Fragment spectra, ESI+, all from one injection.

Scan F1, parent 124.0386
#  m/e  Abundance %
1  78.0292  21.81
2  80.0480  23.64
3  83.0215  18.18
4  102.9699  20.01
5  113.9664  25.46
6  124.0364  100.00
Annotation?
Best ion formula, uncertain: C6H6NO2+. RT 4.5 min.

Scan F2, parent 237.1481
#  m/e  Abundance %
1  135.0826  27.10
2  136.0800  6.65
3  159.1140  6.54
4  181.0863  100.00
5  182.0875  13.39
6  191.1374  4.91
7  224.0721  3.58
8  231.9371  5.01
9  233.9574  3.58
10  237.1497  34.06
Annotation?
Best ion formula, uncertain: C14H21O3+. A better scan would help confirm this. RT 5.3 min.
Assigned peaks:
237.1497: C14H21O3+ (precursor)
181.0863: C10H13O3+ (loss of C4H8)

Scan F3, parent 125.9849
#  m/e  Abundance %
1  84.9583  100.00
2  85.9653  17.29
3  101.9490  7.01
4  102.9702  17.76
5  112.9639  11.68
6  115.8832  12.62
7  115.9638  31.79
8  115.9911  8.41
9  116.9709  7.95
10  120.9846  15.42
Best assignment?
Probably not a sample metabolite as such: calcium adduct ion, CaC3H4NO2+. RT 7.5 min.

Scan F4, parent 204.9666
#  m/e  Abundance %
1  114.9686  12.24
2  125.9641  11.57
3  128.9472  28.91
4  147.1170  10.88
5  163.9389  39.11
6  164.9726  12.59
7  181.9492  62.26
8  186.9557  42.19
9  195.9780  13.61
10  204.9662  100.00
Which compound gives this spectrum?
Precursor loses H2O to 186.9557. No confident formula. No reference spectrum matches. RT 14.2 min.

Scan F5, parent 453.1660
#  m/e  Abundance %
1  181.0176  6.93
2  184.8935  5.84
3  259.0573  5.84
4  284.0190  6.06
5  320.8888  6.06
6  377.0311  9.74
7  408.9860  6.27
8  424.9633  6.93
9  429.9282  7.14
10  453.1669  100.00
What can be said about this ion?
Best ion formula, uncertain: C24H30KO6+. This ion alone may not settle the call. RT 7.0 min.

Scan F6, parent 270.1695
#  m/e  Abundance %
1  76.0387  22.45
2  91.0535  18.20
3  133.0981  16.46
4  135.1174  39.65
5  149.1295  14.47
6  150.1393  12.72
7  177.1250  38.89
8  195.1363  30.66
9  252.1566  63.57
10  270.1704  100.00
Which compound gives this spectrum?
Best ion formula, uncertain: C14H24NO4+. RT 4.5 min.

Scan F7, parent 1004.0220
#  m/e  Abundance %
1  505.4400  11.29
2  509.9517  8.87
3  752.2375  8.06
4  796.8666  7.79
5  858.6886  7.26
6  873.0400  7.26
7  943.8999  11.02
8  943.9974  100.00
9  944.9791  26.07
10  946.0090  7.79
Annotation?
Precursor loses C2H4O2 to 943.9974. No confident formula. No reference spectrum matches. RT 4.9 min.

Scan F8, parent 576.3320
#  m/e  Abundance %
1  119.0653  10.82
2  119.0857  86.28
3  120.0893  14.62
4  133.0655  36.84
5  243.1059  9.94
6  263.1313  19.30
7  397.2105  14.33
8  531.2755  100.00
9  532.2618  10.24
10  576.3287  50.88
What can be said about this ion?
Precursor loses C2H7N to 531.2755. No confident formula. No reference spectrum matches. RT 10.4 min.

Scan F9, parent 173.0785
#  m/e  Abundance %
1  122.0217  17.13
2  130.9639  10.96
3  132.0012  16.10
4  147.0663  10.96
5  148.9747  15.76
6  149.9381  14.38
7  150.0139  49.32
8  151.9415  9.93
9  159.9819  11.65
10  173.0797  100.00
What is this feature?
Best ion formula, uncertain: C6H14NaO4+. This spectrum alone may not be enough to confirm it. Some main peaks are unassigned, so the spectrum may be mixed. RT 5.5 min.

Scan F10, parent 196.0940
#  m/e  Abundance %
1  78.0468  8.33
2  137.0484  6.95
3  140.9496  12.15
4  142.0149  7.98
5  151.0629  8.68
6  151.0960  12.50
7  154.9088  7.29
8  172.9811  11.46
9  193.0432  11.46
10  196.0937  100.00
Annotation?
The ion is C8H15NNaO3+. This ion alone may not settle the call. RT 3.8 min.

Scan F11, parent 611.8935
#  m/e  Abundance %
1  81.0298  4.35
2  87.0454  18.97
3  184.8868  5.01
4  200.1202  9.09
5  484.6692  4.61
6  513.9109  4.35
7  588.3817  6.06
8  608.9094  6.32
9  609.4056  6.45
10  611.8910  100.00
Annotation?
No confident formula. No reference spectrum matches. RT 11.4 min.

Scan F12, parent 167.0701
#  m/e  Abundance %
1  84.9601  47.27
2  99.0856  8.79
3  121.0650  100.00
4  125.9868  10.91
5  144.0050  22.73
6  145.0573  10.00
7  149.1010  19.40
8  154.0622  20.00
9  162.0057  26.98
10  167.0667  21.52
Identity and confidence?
Ion C9H11O3+, likely [M+H]+ of C9H10O3; structure open. RT 3.8 min.

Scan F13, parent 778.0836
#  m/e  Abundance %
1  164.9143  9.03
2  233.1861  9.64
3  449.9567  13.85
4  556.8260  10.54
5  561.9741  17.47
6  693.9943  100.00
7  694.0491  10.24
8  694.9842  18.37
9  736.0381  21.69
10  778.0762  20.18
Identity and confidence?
Precursor loses C3H6 to 736.0381. No confident formula. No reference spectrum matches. RT 11.5 min.

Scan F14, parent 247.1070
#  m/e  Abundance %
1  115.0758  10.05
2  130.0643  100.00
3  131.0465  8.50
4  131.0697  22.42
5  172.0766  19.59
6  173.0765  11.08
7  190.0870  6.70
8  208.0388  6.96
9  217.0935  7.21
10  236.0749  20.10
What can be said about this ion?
Best ion formula, uncertain: C13H15N2O3+. RT 4.2 min.
Assigned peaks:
190.0870: C11H12NO2+ (loss of C2H3NO)
172.0766: C11H10NO+ (loss of C2H5NO2)
131.0465: C4H7N2O3+
130.0643: C9H8N+
115.0758: C6H11O2+
Candidates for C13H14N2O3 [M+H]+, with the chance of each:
Indole-3-acetyl-L-alanine, CC(NC(=O)Cc1c[nH]c2ccccc12)C(=O)O, p=0.41
other, p=0.59

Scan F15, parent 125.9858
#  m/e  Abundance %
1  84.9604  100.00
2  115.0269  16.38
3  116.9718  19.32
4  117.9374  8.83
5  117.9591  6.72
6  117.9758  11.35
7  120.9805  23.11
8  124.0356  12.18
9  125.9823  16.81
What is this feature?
Reads as inorganic or metal-containing ion. RT 8.7 min.

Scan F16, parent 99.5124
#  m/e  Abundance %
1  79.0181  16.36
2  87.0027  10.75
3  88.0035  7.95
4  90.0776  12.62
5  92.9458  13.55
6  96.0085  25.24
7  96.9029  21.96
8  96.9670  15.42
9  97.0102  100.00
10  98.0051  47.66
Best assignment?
No confident formula. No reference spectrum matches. RT 10.5 min.

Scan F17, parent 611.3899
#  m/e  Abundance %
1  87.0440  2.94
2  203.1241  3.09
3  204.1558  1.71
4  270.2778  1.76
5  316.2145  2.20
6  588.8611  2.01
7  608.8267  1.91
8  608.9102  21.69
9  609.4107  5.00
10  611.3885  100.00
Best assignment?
No confident formula. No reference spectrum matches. RT 11.4 min.

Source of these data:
Organism: Mus musculus
MS platform: maXis
Sample metadata: material: urine; treatment: saline, no Streptococcus
Study: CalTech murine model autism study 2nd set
